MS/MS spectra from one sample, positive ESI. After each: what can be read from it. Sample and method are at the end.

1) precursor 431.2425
81.071 (22, C6H9+), 93.071 (16, C7H9+), 95.050 (16, C6H7O+), 95.086 (20, C7H11+), 105.070 (23, C8H9+), 107.086 (27, C8H11+), 109.065 (20, C7H9O+), 109.102 (16, C8H13+), 119.086 (23, C9H11+), 121.065 (16, C8H9O+), 121.102 (17, C9H13+), 145.101 (20, C11H13+), 183.117 (18, C14H15+), 431.244 (100, C25H35O6+ precursor)
C25H35O6+; most likely C25H34O6 as [M+H]+. No structure assigned. RT = 386 s.
Structure candidates for C25H34O6 [M+H]+, most likely first: COC1(C)OC2C(C)=CCC3C(C(C)C)=CC(=O)OC3(C)CCC(C)=C3OC(=O)C1C32, p=18%; other, p=82%

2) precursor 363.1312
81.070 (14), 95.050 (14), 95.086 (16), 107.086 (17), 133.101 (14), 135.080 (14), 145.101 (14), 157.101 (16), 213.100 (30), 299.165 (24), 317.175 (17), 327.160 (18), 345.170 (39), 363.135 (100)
Low-mass fragments fit 157.101 C12H13+, 145.101 C11H13+, 135.080 C9H11O+, 133.101 C10H13+, 107.086 C8H11+, 95.086 C7H11+, 95.050 C6H7O+, 81.070 C6H9+. RT = 381 s

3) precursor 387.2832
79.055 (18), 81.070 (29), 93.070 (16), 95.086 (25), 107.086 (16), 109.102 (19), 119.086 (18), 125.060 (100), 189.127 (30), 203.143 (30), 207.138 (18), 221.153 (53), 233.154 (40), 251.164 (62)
Low-mass fragments fit 125.060 C7H9O2+, 119.086 C9H11+, 109.102 C8H13+, 107.086 C8H11+, 95.086 C7H11+, 93.070 C7H9+, 81.070 C6H9+. RT = 375 s

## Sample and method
Source given for the study: environmental samples
Instrument: Q Exactive
Material: seawater dissolved organic matter
Setting: nearshore
Depth (m): 15
Method: C18 reverse phase, Q Exactive
Extract: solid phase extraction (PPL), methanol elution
Project: DOM samples from Aruba 2019
